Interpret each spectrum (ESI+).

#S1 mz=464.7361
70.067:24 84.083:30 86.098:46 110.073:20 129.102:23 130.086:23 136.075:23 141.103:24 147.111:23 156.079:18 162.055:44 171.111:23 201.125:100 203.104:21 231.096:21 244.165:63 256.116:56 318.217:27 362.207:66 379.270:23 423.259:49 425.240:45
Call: Low-mass fragments fit 141.103 C7H13N2O+, 129.102 C6H13N2O+. No formula scored well. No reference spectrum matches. Retention 3.4 min.

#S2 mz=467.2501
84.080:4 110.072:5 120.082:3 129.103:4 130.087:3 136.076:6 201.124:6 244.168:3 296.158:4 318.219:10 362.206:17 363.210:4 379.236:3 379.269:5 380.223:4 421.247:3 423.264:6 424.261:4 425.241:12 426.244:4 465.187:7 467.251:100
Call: Losses from the precursor: C2H2O to 425.241. Low-mass fragments fit 136.076 C8H10NO+, 130.087 C6H12NO2+, 129.103 C6H13N2O+. Candidate ion formulas, none certain: C22H35N4O7+, score 0.35. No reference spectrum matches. Retention 3.4 min.

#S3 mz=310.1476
84.082:3 86.099:4 86.989:4 100.022:24[C4H6NS+] 105.001:11[C3H5O2S+] 146.028:100[C5H8NO2S+] 147.030:4 148.023:5[C8H6NS+] 264.140:3 310.147:50[precursor]
Call: Ion formula probably C16H24NO3S+. A better scan would help confirm this. (p = 0.70). Retention 3.5 min.
Possible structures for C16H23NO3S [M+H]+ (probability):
- 21% CCC(C)(C)c1ccc(OCC2NC(C(=O)O)CS2)cc1
- 4% Cc1ccc(C(C)(C)C)c(OCC2NC(C(=O)O)CS2)c1
- 75% not listed

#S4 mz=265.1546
72.083:12 84.082:11 103.055:9[C8H7+] 104.056:4 107.050:4[C7H7O+] 110.067:7 116.072:11 120.082:100[C8H10N+] 121.085:10 130.062:7 131.053:4 134.099:6 137.065:4 145.029:4 146.064:4 152.072:4[C8H10NO2+] 161.062:4 162.052:4 166.121:5 177.061:5 246.126:4 263.138:4
Call: [M+H]+ of C14H20N2O3; a weak lead is Phenylalanylvaline, CC(C)C(NC(=O)C(N)Cc1ccccc1)C(=O)O or something close to it. (p = 0.52). Retention 3.5 min.
Possible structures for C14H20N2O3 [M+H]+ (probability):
- 18% Phenylalanylvaline, CC(C)C(NC(=O)C(N)Cc1ccccc1)C(=O)O
- 82% not listed

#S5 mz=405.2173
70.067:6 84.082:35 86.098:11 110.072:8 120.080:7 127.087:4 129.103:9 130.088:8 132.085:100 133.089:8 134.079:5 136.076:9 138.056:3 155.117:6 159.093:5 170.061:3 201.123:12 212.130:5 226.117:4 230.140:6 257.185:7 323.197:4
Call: Low-mass fragments fit 136.076 C8H10NO+, 129.103 C6H13N2O+, 110.072 C5H8N3+. No formula scored well. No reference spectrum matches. Retention 3.5 min.

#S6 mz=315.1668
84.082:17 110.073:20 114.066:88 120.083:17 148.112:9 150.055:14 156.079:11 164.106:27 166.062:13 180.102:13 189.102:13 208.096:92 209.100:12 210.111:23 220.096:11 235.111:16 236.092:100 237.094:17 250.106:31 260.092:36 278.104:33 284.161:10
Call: Low-mass fragments fit 150.055 C8H8NO2+, 148.112 C10H14N+, 114.066 C4H8N3O+. No formula scored well. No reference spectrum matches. Retention 3.6 min.

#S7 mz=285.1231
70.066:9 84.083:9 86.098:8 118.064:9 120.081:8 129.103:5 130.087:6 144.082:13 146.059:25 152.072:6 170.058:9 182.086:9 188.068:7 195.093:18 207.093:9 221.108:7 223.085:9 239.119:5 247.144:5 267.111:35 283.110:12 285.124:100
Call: Ion formula probably C16H17N2O3+. A better scan would help confirm this. Retention 3.6 min.

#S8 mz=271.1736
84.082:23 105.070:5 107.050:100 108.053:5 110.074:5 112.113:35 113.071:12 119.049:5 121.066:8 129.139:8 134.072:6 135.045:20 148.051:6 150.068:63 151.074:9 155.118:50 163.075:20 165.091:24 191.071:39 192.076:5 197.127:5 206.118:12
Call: Low-mass fragments fit 129.139 C7H17N2+, 112.113 C7H14N+. No formula scored well. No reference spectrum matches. Retention 3.6 min.

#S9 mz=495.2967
84.083:2 100.077:4[C5H10NO+] 112.113:8[C7H14N+] 129.139:4[C7H17N2+] 155.118:10[C8H15N2O+] 213.091:2[C14H13O2+] 225.091:7 229.202:3[C11H25N4O+] 253.086:3[C16H13O3+] 271.097:3[C16H15O4+] 324.161:2[C20H22NO3+] 350.176:5[C22H24NO3+] 368.189:3 421.213:10[C25H29N2O4+ (C3H10N2 lost)] 422.215:3 452.255:9[C26H34N3O4+ (C2H5N lost)] 453.258:3 466.271:28[C27H36N3O4+ (CH3N lost)] 467.274:8 478.270:12[C28H36N3O4+ (NH3 lost)] 479.275:5 495.297:100[precursor]
Call: Ion C28H39N4O4+, likely [M+H]+ of C28H38N4O4; structure open. Likely class: Macrolactams. (p = 0.77). Retention 3.6 min.
Possible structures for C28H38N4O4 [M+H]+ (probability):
- 17% O=C1CC2NCCCNCCCCN(CCCN1)C(=O)CCc1ccc(O)c(c1)Oc1ccc2cc1 (in silico)
- 83% not listed

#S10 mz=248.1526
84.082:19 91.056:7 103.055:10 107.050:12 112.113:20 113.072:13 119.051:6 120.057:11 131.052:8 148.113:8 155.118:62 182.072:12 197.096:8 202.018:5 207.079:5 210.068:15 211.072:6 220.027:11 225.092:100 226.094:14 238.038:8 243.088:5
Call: Low-mass fragments fit 155.118 C8H15N2O+, 112.113 C7H14N+. No formula scored well. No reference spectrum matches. Retention 3.6 min.

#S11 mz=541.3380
84.081:4[C5H10N+] 110.072:4[C5H8N3+] 112.113:11[C7H14N+] 129.103:5[C6H13N2O+] 129.139:13[C7H17N2+] 136.074:4 151.075:9[C9H11O2+] 191.070:69[C11H11O3+] 192.074:9 201.123:4[C9H17N2O3+] 206.118:5[C12H16NO2+] 248.127:11[C12H16N4O2+•] 277.191:3[C16H25N2O2+] 303.169:6 319.203:6[C18H27N2O3+] 360.225:4 362.248:6 377.255:32[C20H33N4O3+] 378.260:8 393.287:5[C21H37N4O3+] 524.312:5[C30H42N3O5+ (NH3 lost)] 541.338:100[precursor]
Call: Ion C30H45N4O5+, likely [M+H]+ of C30H44N4O5; structure open. (p = 0.86). Retention 3.6 min.

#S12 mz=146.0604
91.056:16 95.051:3 101.039:4 105.045:6 117.058:13[C8H7N+•] 118.063:6 128.050:100[C9H6N+ (H2O lost)] 129.052:30 130.041:3 130.064:4 132.043:6 133.051:3 146.060:34[precursor]
Call: Ion formula probably C9H8NO+. May be an in-source fragment. (p = 0.89). Retention 3.7 min.

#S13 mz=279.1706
84.083:5 86.098:18[C5H12N+] 103.055:16[C8H7+] 120.081:100[C8H10N+] 121.064:11[C8H9O+] 121.085:9 136.080:6 149.022:4 161.105:4 165.051:4 175.033:11 181.052:5 191.027:4 193.046:31 209.037:14 211.055:17 219.024:5 236.957:6 237.032:7 240.014:4 255.040:4 257.074:7
Call: [M+H]+ of C15H22N2O3; probably Phenylalanylisoleucine, CCC(C)C(NC(=O)C(N)Cc1ccccc1)C(=O)O or a near isomer. Likely class: Carboxylic acids and derivatives. (p = 0.73). Retention 3.8 min.
Possible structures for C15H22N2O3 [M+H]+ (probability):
- 13% H-Phe-Leu-OH, CC(C)CC(NC(=O)C(N)Cc1ccccc1)C(=O)O
- 3% Phenylalanylisoleucine, CCC(C)C(NC(=O)C(N)Cc1ccccc1)C(=O)O
- 84% not listed

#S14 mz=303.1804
84.081:4 93.072:5 105.071:6[C8H9+] 107.087:7[C8H11+] 115.076:18[C6H11O2+] 119.087:40[C9H11+] 120.087:6 121.103:13 133.103:6 145.103:5 147.080:5[C10H11O+] 159.118:100[C12H15+] 160.121:8 161.101:5 161.133:13[C12H17+] 163.111:10 175.149:6[C13H19+] 180.104:13 185.131:5 203.143:38[C14H19O+] 221.156:9 231.142:5
Call: Ion formula probably C15H27O6+. (p = 0.75). Retention 4.0 min.

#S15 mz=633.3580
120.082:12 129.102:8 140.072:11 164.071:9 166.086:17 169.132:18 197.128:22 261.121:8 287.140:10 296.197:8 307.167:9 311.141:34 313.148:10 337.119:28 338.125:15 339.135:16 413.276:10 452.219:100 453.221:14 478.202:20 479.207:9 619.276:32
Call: Low-mass fragments fit 140.072 C7H10NO2+, 129.102 C6H13N2O+. No formula scored well. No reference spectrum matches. Retention 4.1 min.

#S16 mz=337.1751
96.082:6 124.076:19[C7H10NO+] 130.063:5 136.076:43[C8H10NO+] 154.089:5 164.071:100[C9H10NO2+] 165.076:11 180.107:5 182.082:18[C9H12NO3+] 183.086:5 279.125:5 313.153:6
Call: Ion formula probably C17H25N2O5+. (p = 0.54). Retention 4.2 min.

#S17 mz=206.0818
84.961:4 91.054:4[C7H7+] 103.054:4 118.066:5[C8H8N+ (C3H4O3 lost)] 128.050:25[C9H6N+ (C2H6O3 lost)] 129.046:3 132.045:20[C8H6NO+ (C3H6O2 lost)] 146.061:100[C9H8NO+ (C2H4O2 lost)] 147.065:8 156.973:5 166.959:3 174.986:8 184.970:3
Call: [M+H]+ of C11H11NO3; best candidate, uncertain: Methyl oxindole-3-acetate, COC(=O)CC1C(=O)Nc2ccccc21. Likely class: Indoles and derivatives. (p = 0.69). Retention 4.3 min.
Possible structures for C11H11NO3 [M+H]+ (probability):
- 69% Methyl oxindole-3-acetate, COC(=O)CC1C(=O)Nc2ccccc21
- 4% 2-(4-oxo-2,3-dihydro-1H-quinolin-2-yl)acetic acid, O=C(O)CC1CC(=O)c2ccccc2N1
- 27% not listed

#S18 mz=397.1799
148.075:8[C9H10NO+] 176.107:12[C11H14NO+] 188.106:4 190.122:4 192.138:12 216.138:15[C14H18NO+] 234.149:100[C14H20NO2+] 235.152:14 236.156:3
Call: Ion formula probably C19H29N2O5S+. (p = 0.81). Retention 4.3 min.

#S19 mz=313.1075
86.099:8 107.051:61 130.066:14 145.064:11 157.076:12 171.112:8 173.063:11 179.085:10 197.095:10 207.078:14 221.097:27[C16H13O+ (C2H4O4 lost)] 222.097:9 225.093:47 231.081:17[C17H11O+ (CH6O4 lost)] 239.104:12 249.092:58[C17H13O2+ (CH2O2 + H2O lost)] 250.097:11 260.076:10 267.103:100[C17H15O3+ (CH2O2 lost)] 268.108:12 277.087:45[C18H13O3+ (2 H2O lost)] 295.097:25[C18H15O4+ (H2O lost)]
Call: Ion C18H17O5+, likely [M+H]+ of C18H16O5; structure open. A better scan would help confirm this. (p = 0.84). Retention 4.3 min.

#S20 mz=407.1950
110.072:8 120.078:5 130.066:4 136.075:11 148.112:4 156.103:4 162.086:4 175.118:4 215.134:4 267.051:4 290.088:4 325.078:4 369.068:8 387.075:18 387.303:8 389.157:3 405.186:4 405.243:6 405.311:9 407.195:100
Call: Composition C22H28N2NaO4+; not identified further. This ion alone may not settle the call. Retention 4.4 min.

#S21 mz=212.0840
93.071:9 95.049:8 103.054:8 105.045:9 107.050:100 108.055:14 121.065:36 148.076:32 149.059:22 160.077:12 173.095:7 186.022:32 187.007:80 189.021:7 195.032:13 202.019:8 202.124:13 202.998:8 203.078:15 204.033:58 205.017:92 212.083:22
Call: Low-mass fragments fit 107.050 C7H7O+, 105.045 C6H5N2+, 103.054 C8H7+, 93.071 C7H9+. No formula scored well. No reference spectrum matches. Retention 4.5 min.

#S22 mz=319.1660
91.054:6[C7H7+] 106.065:6[C7H8N+] 107.071:5[C4H11O3+] 120.081:7[C8H10N+] 124.076:7[C7H10NO+] 132.080:7 134.060:21[C8H8NO+] 135.067:14 136.076:7[C8H10NO+] 147.120:4 148.076:100[C9H10NO+] 149.081:13 166.086:61[C9H12NO2+] 167.089:6 176.070:17[C10H10NO2+] 180.093:5 194.082:86[C10H12NO3+] 195.073:4 231.147:4 259.147:4
Call: Ion C17H23N2O4+, likely [M+H]+ of C17H22N2O4; structure open. (p = 0.88). Retention 4.5 min.

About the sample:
Species: Mus musculus
Acquired on: maXis
Preparation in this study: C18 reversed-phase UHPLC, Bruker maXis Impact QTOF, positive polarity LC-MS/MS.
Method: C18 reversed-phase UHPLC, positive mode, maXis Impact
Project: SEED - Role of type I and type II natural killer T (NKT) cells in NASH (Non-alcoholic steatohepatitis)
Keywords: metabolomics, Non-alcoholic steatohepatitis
